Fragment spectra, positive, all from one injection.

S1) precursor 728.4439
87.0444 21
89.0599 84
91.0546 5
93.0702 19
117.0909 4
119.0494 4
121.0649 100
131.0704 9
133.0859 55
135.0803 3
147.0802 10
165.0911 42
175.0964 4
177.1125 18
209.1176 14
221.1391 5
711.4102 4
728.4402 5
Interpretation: [M+NH4]+ of C34H62O15; best candidate, uncertain: OCCOCCOCCOCCOCCOCCOCCOCCOCCOCCOCCOCCOCCOCCOc1ccccc1. Likely class: Phenol ethers. (p = 0.64). Retention time: 5.2 min.
Structure candidates for C34H62O15 [M+NH4]+, most likely first: OCCOCCOCCOCCOCCOCCOCCOCCOCCOCCOCCOCCOCCOCCOc1ccccc1, p=0.64; none of these, p=0.36
Peak assignments: 87.0444: C4H7O2+; 89.0599: C4H9O2+; 91.0546: C7H7+; 93.0702: C7H9+; 121.0649: C8H9O+; 131.0704: C6H11O3+; 133.0859: C6H13O3+; 147.0802: C10H11O+; 165.0911: C10H13O2+; 177.1125: C8H17O4+; 209.1176: C12H17O3+; 221.1391: C10H21O5+; 728.4402: precursor

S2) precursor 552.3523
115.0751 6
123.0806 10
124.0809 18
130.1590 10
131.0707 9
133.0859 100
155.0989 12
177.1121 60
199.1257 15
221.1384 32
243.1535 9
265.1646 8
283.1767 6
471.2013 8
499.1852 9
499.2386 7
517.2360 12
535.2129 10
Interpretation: Fragments with one fitting formula: 131.0707 C6H11O3+, 130.1590 C8H20N+. No confident formula. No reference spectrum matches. Retention time: 4.5 min.

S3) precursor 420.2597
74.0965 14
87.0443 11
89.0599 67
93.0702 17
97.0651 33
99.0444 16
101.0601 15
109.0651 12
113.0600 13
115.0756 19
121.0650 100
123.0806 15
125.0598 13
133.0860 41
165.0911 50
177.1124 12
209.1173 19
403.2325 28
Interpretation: Likely OCCOCCOCCOCCOCCOCCOCCOc1ccccc1 (C20H34O8, [M+NH4]+). Likely class: Phenol ethers. (p = 0.74). Retention time: 5.0 min.
Structure candidates for C20H34O8 [M+NH4]+, most likely first: OCCOCCOCCOCCOCCOCCOCCOc1ccccc1, p=0.74; none of these, p=0.26
Peak assignments: 87.0443: C4H7O2+; 89.0599: C4H9O2+ (*CCOCCO); 93.0702: C7H9+; 97.0651: C6H9O+; 99.0444: C5H7O2+; 101.0601: C5H9O2+; 109.0651: C7H9O+ (*COc1ccccc1); 113.0600: C6H9O2+; 115.0756: C6H11O2+; 121.0650: C8H9O+ (*CCOc1ccccc1); 123.0806: C8H11O+ (*CCOc1ccccc1); 125.0598: C7H9O2+; 133.0860: C6H13O3+ (*CCOCCOCCO); 165.0911: C10H13O2+ (*CCOCCOc1ccccc1); 177.1124: C8H17O4+ (*CCOCCOCCOCCO); 209.1173: C12H17O3+ (*CCOCCOCCOc1ccccc1); 403.2325: C20H35O8+ (NH3 lost)

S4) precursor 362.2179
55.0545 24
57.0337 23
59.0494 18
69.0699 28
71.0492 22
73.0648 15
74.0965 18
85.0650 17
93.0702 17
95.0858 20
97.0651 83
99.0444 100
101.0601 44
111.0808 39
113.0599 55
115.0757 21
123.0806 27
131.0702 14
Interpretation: C17H32NO7+; most likely C17H28O7 as [M+NH4]+. No structure assigned. (p = 0.85). Retention time: 6.8 min.
Peak assignments: 55.0545: C4H7+; 57.0337: C3H5O+; 59.0494: C3H7O+; 69.0699: C5H9+; 71.0492: C4H7O+; 73.0648: C4H9O+; 85.0650: C5H9O+; 93.0702: C7H9+; 95.0858: C7H11+; 97.0651: C6H9O+; 99.0444: C5H7O2+; 101.0601: C5H9O2+; 111.0808: C7H11O+; 113.0599: C6H9O2+; 115.0757: C6H11O2+; 123.0806: C8H11O+; 131.0702: C6H11O3+

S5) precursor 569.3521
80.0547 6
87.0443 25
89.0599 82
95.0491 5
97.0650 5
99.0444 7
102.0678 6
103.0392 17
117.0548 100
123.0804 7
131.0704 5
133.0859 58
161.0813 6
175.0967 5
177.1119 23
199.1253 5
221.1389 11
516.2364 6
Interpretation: Fragments with one fitting formula: 117.0548 C5H9O3+, 103.0392 C4H7O3+, 99.0444 C5H7O2+, 97.0650 C6H9O+, 89.0599 C4H9O2+, 87.0443 C4H7O2+. Often a marker: 89.0599 (polyethylene glycol unit); isomers are possible. Tentative formulas, best first: C27H53O12+ 0.09. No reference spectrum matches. Retention time: 4.5 min.

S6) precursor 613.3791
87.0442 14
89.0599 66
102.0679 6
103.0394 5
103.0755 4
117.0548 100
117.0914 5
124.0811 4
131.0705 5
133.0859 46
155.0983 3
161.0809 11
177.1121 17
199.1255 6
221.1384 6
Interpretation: Fragments with one fitting formula: 117.0548 C5H9O3+, 103.0394 C4H7O3+, 89.0599 C4H9O2+, 87.0442 C4H7O2+. Often a marker: 89.0599 (polyethylene glycol unit); isomers are possible. No confident formula. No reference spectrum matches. Retention time: 4.5 min.

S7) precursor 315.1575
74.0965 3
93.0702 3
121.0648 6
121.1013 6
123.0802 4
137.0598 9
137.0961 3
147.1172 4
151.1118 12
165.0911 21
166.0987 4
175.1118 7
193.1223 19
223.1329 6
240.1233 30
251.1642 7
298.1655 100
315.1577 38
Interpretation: Tentative composition C17H24NaO4+. This scan alone may not settle the call. Much of the strong signal is not assigned to this ion. Retention time: 6.4 min.

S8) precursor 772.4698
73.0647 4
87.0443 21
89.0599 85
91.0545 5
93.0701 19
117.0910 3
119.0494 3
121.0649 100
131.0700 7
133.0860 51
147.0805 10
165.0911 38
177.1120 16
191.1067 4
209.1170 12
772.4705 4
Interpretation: Likely OCCOCCOCCOCCOCCOCCOCCOCCOCCOCCOCCOCCOCCOCCOCCOc1ccccc1 (C36H66O16, [M+NH4]+). Likely class: Phenol ethers. (p = 0.72). Retention time: 5.2 min.
Structure candidates for C36H66O16 [M+NH4]+, most likely first: OCCOCCOCCOCCOCCOCCOCCOCCOCCOCCOCCOCCOCCOCCOCCOc1ccccc1, p=0.72; none of these, p=0.28
Peak assignments: 73.0647: C4H9O+; 87.0443: C4H7O2+; 89.0599: C4H9O2+ (*CCOCCO); 91.0545: C7H7+; 93.0701: C7H9+; 121.0649: C8H9O+ (*CCOc1ccccc1); 131.0700: C6H11O3+; 133.0860: C6H13O3+ (*CCOCCOCCO); 147.0805: C10H11O+; 165.0911: C10H13O2+ (*CCOCCOc1ccccc1); 177.1120: C8H17O4+ (*CCOCCOCCOCCO); 209.1170: C12H17O3+ (*CCOCCOCCOc1ccccc1); 772.4705: precursor

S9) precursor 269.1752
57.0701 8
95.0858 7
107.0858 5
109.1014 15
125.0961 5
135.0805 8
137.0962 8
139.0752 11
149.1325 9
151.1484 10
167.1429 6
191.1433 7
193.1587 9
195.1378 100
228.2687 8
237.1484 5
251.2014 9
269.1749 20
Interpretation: C15H25O4+; most likely C15H24O4 as [M+H]+. No structure assigned. (p = 0.90). Retention time: 7.2 min.
Peak assignments: 57.0701: C4H9+; 95.0858: C7H11+ (C8H14O4 lost); 107.0858: C8H11+ (C7H14O4 lost); 109.1014: C8H13+ (C7H12O4 lost); 125.0961: C8H13O+ (C7H12O3 lost); 135.0805: C9H11O+ (C6H14O3 lost); 137.0962: C9H13O+ (C6H12O3 lost); 139.0752: C8H11O2+ (C7H14O2 lost); 149.1325: C11H17+ (C4H8O4 lost); 151.1484: C11H19+ (C4H6O4 lost); 167.1429: C11H19O+ (C4H6O3 lost); 191.1433: C13H19O+ (C2H6O3 lost); 193.1587: C13H21O+ (C2H4O3 lost); 195.1378: C12H19O2+ (C3H6O2 lost); 237.1484: C14H21O3+ (CH4O lost); 269.1749: precursor

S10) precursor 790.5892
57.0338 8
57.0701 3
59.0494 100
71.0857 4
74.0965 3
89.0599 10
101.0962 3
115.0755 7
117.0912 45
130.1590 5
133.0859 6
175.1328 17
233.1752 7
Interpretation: Likely CC(O)COC(C)COC(C)COC(C)COC(C)COC(C)COC(C)COC(C)COC(C)COC(C)COC(C)COC(C)COC(C)CO (C39H80O14, [M+NH4]+). Likely class: Organooxygen compounds. (p = 0.76). Retention time: 7.9 min.
Structure candidates for C39H80O14 [M+NH4]+, most likely first: CC(O)COC(C)COC(C)COC(C)COC(C)COC(C)COC(C)COC(C)COC(C)COC(C)COC(C)COC(C)COC(C)CO, p=0.76; none of these, p=0.24
Peak assignments: 57.0338: C3H5O+; 59.0494: C3H7O+; 89.0599: C4H9O2+ (*COC(C)CO); 115.0755: C6H11O2+; 117.0912: C6H13O2+; 133.0859: C6H13O3+; 175.1328: C9H19O3+; 233.1752: C12H25O4+

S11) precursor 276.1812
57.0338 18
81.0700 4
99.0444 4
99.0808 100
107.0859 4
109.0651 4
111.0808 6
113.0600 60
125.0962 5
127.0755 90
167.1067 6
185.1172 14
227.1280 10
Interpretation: C13H26NO5+; most likely C13H22O5 as [M+NH4]+. No structure assigned. (p = 0.87). Retention time: 5.6 min.
Peak assignments: 57.0338: C3H5O+; 99.0808: C6H11O+ (C7H15NO4 lost); 107.0859: C8H11+ (C5H15NO5 lost); 109.0651: C7H9O+ (C6H17NO4 lost); 111.0808: C7H11O+ (C6H15NO4 lost); 113.0600: C6H9O2+ (C7H17NO3 lost); 125.0962: C8H13O+ (C5H13NO4 lost); 127.0755: C7H11O2+ (C6H15NO3 lost); 167.1067: C10H15O2+ (C3H11NO3 lost); 185.1172: C10H17O3+ (C3H9NO2 lost); 227.1280: C12H19O4+ (CH7NO lost)

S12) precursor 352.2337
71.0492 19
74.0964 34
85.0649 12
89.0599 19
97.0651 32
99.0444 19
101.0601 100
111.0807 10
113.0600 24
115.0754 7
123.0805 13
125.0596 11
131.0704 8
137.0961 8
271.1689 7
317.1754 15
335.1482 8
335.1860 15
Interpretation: Tentative composition C16H34NO7+. (p = 0.84). Retention time: 5.7 min.
Peak assignments: 71.0492: C4H7O+; 85.0649: C5H9O+; 89.0599: C4H9O2+; 97.0651: C6H9O+; 99.0444: C5H7O2+; 101.0601: C5H9O2+; 111.0807: C7H11O+; 113.0600: C6H9O2+; 115.0754: C6H11O2+; 123.0805: C8H11O+; 125.0596: C7H9O2+; 131.0704: C6H11O3+; 137.0961: C9H13O+

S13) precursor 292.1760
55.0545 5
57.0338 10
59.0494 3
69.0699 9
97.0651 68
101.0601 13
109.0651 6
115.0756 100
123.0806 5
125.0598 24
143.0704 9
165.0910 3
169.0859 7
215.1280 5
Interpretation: C13H26NO6+; most likely C13H22O6 as [M+NH4]+. No structure assigned. (p = 0.87). Retention time: 4.7 min.
Peak assignments: 55.0545: C4H7+; 57.0338: C3H5O+; 69.0699: C5H9+; 97.0651: C6H9O+ (C7H17NO5 lost); 101.0601: C5H9O2+ (C8H17NO4 lost); 109.0651: C7H9O+ (C6H17NO5 lost); 115.0756: C6H11O2+ (C7H15NO4 lost); 123.0806: C8H11O+ (C5H15NO5 lost); 125.0598: C7H9O2+ (C6H17NO4 lost); 143.0704: C7H11O3+ (C6H15NO3 lost); 215.1280: C11H19O4+ (C2H7NO2 lost)

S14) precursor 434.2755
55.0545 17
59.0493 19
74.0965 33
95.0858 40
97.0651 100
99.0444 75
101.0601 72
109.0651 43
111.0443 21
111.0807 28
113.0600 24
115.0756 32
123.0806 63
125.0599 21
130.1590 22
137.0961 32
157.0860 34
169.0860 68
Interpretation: Tentative composition C21H40NO8+. (p = 0.89). Retention time: 4.8 min.
Peak assignments: 55.0545: C4H7+; 59.0493: C3H7O+; 95.0858: C7H11+; 97.0651: C6H9O+; 99.0444: C5H7O2+; 101.0601: C5H9O2+; 109.0651: C7H9O+; 111.0443: C6H7O2+; 111.0807: C7H11O+; 113.0600: C6H9O2+; 115.0756: C6H11O2+; 123.0806: C8H11O+; 125.0599: C7H9O2+; 137.0961: C9H13O+; 157.0860: C8H13O3+; 169.0860: C9H13O3+

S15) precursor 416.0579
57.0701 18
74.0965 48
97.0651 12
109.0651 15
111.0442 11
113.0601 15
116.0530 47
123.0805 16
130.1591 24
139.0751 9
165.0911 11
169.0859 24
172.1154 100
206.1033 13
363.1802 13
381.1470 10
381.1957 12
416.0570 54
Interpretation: Fragments with one fitting formula: 130.1591 C8H20N+, 113.0601 C6H9O2+, 111.0442 C6H7O2+, 109.0651 C7H9O+, 97.0651 C6H9O+, 74.0965 C4H12N+, 57.0701 C4H9+. Tentative formulas, best first: C17H19ClNO7S+ 0.08. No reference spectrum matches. Retention time: 4.7 min.

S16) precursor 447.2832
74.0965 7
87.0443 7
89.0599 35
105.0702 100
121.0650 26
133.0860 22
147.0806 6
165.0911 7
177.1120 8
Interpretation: Fragments with one fitting formula: 121.0650 C8H9O+, 105.0702 C8H9+, 89.0599 C4H9O2+, 87.0443 C4H7O2+, 74.0965 C4H12N+. Often a marker: 89.0599 (polyethylene glycol unit); isomers are possible. Tentative formulas, best first: C20H39N4O7+ 0.11. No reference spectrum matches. Retention time: 6.9 min.

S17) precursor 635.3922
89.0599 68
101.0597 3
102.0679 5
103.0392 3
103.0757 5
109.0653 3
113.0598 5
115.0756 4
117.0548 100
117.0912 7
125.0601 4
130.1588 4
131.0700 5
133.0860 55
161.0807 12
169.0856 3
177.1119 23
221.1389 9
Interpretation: Fragments with one fitting formula: 117.0912 C6H13O2+, 117.0548 C5H9O3+, 89.0599 C4H9O2+. Often a marker: 89.0599 (polyethylene glycol unit); isomers are possible. Tentative formulas, best first: C34H55N2O9+ 0.14. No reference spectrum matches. Retention time: 4.6 min.

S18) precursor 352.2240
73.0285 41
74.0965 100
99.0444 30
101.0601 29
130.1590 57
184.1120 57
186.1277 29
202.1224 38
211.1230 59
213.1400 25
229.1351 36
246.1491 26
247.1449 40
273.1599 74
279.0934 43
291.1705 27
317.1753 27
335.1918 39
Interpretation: C18H30N3O4+; most likely C18H26N2O4 as [M+NH4]+. No structure assigned. (p = 0.84). Retention time: 5.9 min.
Peak assignments: 73.0285: C3H5O2+; 74.0965: C4H12N+; 99.0444: C5H7O2+; 101.0601: C5H9O2+; 130.1590: C8H20N+; 184.1120: C13H14N+ (C5H16N2O4 lost); 186.1277: C13H16N+ (C5H14N2O4 lost); 202.1224: C13H16NO+ (C5H14N2O3 lost); 246.1491: C15H20NO2+ (C3H10N2O2 lost); 247.1449: C14H19N2O2+ (C4H11NO2 lost); 273.1599: C16H21N2O2+ (C2H9NO2 lost); 291.1705: C16H23N2O3+ (C2H7NO lost)

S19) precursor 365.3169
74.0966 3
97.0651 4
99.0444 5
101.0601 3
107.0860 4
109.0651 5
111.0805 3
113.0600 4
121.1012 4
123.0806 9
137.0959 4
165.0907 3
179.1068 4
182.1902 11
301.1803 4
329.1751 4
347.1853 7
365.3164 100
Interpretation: Fragments with one fitting formula: 123.0806 C8H11O+, 121.1012 C9H13+, 113.0600 C6H9O2+, 109.0651 C7H9O+, 107.0860 C8H11+, 101.0601 C5H9O2+, 99.0444 C5H7O2+, 97.0651 C6H9O+, 74.0966 C4H12N+. No confident formula. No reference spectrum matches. Retention time: 5.5 min.

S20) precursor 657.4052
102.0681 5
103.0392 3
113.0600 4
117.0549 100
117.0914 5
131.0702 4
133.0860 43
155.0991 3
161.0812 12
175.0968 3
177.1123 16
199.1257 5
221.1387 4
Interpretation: Fragments with one fitting formula: 117.0914 C6H13O2+, 117.0549 C5H9O3+. No confident formula. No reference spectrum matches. Retention time: 4.6 min.

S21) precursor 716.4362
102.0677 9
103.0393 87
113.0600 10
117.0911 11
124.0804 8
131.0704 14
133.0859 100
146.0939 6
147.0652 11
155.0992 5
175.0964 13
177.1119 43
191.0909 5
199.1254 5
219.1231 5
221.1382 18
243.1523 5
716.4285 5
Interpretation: Fragments with one fitting formula: 113.0600 C6H9O2+, 103.0393 C4H7O3+. Tentative formulas, best first: C33H67NO13P+ 0.23. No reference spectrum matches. Retention time: 4.4 min.

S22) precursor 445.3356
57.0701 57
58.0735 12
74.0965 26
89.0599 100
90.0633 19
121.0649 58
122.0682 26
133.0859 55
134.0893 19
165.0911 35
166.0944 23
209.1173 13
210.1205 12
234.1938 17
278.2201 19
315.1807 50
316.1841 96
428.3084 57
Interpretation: The ion is C24H46NO6+. Likely class: Benzene and substituted derivatives. What was isolated is the M+1 isotope of that ion. (p = 0.98). Retention time: 7.9 min.

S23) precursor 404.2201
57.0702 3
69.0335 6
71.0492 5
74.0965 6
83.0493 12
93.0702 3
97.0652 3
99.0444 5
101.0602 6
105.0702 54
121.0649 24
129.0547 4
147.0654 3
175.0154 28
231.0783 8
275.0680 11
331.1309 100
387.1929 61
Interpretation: Neutral losses: NH3 to 387.1929. Fragments with one fitting formula: 121.0649 C8H9O+, 105.0702 C8H9+, 101.0602 C5H9O2+, 83.0493 C5H7O+, 74.0965 C4H12N+. Tentative formulas, best first: C19H35NO6P+ 0.24. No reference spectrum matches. Retention time: 6.7 min.

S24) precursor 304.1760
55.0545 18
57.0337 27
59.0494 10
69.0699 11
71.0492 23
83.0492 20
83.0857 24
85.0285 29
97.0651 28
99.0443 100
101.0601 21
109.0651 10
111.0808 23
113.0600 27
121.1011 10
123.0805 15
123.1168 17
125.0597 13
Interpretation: Tentative composition C14H26NO6+. (p = 0.82). Retention time: 5.8 min.
Peak assignments: 55.0545: C4H7+; 57.0337: C3H5O+; 59.0494: C3H7O+; 69.0699: C5H9+; 71.0492: C4H7O+; 83.0492: C5H7O+; 83.0857: C6H11+; 85.0285: C4H5O2+; 97.0651: C6H9O+; 99.0443: C5H7O2+; 101.0601: C5H9O2+; 109.0651: C7H9O+ (C7H17NO5 lost); 111.0808: C7H11O+ (C7H15NO5 lost); 113.0600: C6H9O2+ (C8H17NO4 lost); 121.1011: C9H13+ (C5H13NO6 lost); 123.0805: C8H11O+ (C6H15NO5 lost); 123.1168: C9H15+ (C5H11NO6 lost); 125.0597: C7H9O2+ (C7H17NO4 lost)

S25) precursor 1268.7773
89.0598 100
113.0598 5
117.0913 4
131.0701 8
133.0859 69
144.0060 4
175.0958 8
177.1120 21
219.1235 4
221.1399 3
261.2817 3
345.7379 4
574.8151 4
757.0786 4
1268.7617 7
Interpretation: [M+NH4]+ of C56H114O29; best candidate, uncertain: OCCOCCOCCOCCOCCOCCOCCOCCOCCOCCOCCOCCOCCOCCOCCOCCOCCOCCOCCOCCOCCOCCOCCOCCOCCOCCOCCOCCO. (p = 0.51). Retention time: 4.3 min.
Structure candidates for C56H114O29 [M+NH4]+, most likely first: OCCOCCOCCOCCOCCOCCOCCOCCOCCOCCOCCOCCOCCOCCOCCOCCOCCOCCOCCOCCOCCOCCOCCOCCOCCOCCOCCOCCO, p=0.51; none of these, p=0.49
Peak assignments: 89.0598: C4H9O2+; 113.0598: C6H9O2+; 117.0913: C6H13O2+; 131.0701: C6H11O3+; 133.0859: C6H13O3+; 175.0958: C8H15O4+; 177.1120: C8H17O4+

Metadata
Source given for the study: Cyanobacteria
Acquired on: Q Exactive
Study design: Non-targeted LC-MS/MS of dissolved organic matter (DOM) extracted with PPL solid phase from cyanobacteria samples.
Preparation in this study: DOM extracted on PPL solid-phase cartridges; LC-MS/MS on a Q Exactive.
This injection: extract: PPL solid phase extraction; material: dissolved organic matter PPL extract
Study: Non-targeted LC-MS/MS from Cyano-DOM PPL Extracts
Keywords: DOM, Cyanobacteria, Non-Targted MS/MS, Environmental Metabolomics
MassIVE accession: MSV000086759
